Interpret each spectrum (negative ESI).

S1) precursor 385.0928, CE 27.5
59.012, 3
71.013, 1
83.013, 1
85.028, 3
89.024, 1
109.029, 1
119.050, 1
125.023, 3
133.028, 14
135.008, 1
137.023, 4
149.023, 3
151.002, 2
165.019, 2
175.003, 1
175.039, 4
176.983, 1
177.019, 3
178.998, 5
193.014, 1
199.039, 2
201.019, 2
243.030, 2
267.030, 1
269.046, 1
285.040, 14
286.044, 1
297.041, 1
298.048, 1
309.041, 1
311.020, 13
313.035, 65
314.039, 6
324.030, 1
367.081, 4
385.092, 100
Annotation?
Likely formula C20H18O8 ([M-H]-, ion C20H17O8-).
Assigned peaks: 177.019 C9H5O4-; 285.040 C15H9O6- (loss of C5H8O2); 313.035 C16H9O7- (loss of C4H8O); 385.092 precursor

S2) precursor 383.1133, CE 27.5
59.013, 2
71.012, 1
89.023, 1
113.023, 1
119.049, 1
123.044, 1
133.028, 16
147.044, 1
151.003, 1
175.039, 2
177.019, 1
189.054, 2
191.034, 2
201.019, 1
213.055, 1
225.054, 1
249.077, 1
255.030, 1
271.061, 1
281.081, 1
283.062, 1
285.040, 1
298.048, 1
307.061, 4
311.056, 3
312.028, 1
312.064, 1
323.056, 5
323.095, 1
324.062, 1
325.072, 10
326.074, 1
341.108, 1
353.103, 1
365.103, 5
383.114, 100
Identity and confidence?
Likely formula C21H20O7 ([M-H]-, ion C21H19O7-).
Assigned peaks: 123.044 C7H7O2-; 175.039 C10H7O3-; 177.019 C9H5O4-; 191.034 C10H7O4- (loss of C11H12O3); 213.055 C13H9O3- (loss of C8H10O4); 249.077 C13H13O5- (loss of C8H6O2); 271.061 C15H11O5- (loss of C6H8O2); 283.062 C16H11O5- (loss of C5H8O2); 285.040 C15H9O6- (loss of C6H10O); 307.061 C18H11O5- (loss of C3H8O2); 311.056 C17H11O6- (loss of C4H8O); 323.056 C18H11O6- (loss of C3H8O); 325.072 C18H13O6- (loss of C3H6O); 353.103 C20H17O6- (loss of CH2O); 365.103 C21H17O6- (loss of H2O); 383.114 precursor

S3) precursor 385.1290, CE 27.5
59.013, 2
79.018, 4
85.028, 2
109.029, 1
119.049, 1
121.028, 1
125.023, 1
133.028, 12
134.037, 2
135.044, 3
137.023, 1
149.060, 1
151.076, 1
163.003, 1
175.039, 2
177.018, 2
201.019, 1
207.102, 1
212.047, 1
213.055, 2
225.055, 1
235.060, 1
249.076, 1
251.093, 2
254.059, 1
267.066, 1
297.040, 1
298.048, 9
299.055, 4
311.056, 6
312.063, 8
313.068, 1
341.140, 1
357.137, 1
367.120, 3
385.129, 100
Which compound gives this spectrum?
Composition C21H21O7-; not identified further.

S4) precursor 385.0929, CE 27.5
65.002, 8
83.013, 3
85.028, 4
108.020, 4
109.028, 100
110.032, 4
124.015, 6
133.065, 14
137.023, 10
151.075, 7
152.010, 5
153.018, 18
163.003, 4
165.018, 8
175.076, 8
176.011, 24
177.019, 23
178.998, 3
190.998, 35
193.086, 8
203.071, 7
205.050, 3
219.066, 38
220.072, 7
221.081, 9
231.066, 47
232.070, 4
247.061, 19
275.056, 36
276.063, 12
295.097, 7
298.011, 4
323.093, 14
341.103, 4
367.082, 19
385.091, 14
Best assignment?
Composition C20H17O8-; not identified further.
Assigned peaks: 137.023 C7H5O3-; 153.018 C7H5O4-; 175.076 C11H11O2-; 177.019 C9H5O4-; 203.071 C12H11O3- (loss of C8H6O5); 219.066 C12H11O4- (loss of C8H6O4); 221.081 C12H13O4- (loss of C8H4O4); 231.066 C13H11O4- (loss of C7H6O4); 247.061 C13H11O5- (loss of C7H6O3); 275.056 C14H11O6- (loss of C6H6O2); 295.097 C18H15O4- (loss of C2H2O4); 323.093 C19H15O5- (loss of CH2O3); 367.082 C20H15O7- (loss of H2O); 385.091 precursor

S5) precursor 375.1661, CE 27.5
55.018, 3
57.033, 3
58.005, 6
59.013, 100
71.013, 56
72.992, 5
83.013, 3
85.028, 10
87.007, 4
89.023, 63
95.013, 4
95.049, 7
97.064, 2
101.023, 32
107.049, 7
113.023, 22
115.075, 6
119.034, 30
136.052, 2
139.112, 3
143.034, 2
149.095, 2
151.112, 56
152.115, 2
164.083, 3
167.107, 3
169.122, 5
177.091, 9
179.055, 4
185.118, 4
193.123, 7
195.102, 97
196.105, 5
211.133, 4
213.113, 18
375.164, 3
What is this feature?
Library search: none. No formula scored well. Mass differences fit C6H10O5 to 213.113, C6H12O6 to 195.102.

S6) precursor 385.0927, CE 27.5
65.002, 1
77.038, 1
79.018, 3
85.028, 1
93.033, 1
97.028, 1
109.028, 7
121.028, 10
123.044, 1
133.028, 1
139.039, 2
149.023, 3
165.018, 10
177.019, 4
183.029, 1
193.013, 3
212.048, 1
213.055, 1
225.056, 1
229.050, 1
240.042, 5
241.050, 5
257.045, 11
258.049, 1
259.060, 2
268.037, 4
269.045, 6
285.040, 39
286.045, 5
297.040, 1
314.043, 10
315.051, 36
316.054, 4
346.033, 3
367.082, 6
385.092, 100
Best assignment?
Likely formula C20H18O8 ([M-H]-, ion C20H17O8-).
Assigned peaks: 139.039 C7H7O3-; 165.018 C8H5O4-; 177.019 C9H5O4-; 240.042 C14H8O4-•; 241.050 C14H9O4- (loss of C6H8O4); 257.045 C14H9O5- (loss of C6H8O3); 259.060 C14H11O5- (loss of C6H6O3); 269.045 C15H9O5- (loss of C5H8O3); 285.040 C15H9O6- (loss of C5H8O2); 314.043 C16H10O7-•; 315.051 C16H11O7- (loss of C4H6O); 367.082 C20H15O7- (loss of H2O); 385.092 precursor
Ranked candidates for C20H18O8 [M-H]-: versicolorone, CC(=O)CCC(CO)c1c(O)cc2c(c1O)C(=O)c1c(O)cc(O)cc1C2=O (0.32); Pollenitin 8-butyrate, CCCC(=O)Oc1c(OC)cc(O)c2c(=O)c(O)c(-c3ccc(O)cc3)oc12 (0.03); none of these (0.65)

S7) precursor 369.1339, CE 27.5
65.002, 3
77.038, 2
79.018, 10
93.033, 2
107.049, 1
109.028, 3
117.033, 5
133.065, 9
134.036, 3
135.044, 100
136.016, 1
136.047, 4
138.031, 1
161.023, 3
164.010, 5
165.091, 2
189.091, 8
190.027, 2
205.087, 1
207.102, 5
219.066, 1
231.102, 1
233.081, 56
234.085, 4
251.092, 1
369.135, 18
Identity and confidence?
Composition C21H21O6-; not identified further.

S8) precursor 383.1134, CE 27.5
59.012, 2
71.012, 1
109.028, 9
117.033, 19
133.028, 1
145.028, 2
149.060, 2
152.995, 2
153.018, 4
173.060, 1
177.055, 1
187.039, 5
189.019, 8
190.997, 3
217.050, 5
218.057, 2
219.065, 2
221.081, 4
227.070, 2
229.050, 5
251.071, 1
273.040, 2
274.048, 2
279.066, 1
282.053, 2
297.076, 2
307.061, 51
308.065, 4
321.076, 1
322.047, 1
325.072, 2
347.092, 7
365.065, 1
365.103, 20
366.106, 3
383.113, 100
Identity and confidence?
Likely formula C21H20O7 ([M-H]-, ion C21H19O7-).
Assigned peaks: 217.050 C12H9O4- (loss of C9H10O3); 221.081 C12H13O4- (loss of C9H6O3); 229.050 C13H9O4- (loss of C8H10O3); 273.040 C14H9O6- (loss of C7H10O); 307.061 C18H11O5- (loss of C3H8O2); 347.092 C21H15O5- (loss of 2 H2O); 365.103 C21H17O6- (loss of H2O); 383.113 precursor

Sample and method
Source given for the study: Cyperus rotundus
MS platform: Q Exactive
Study: Reference metabolome of Cyperus rotundus, several tissues, redundant spectra removed
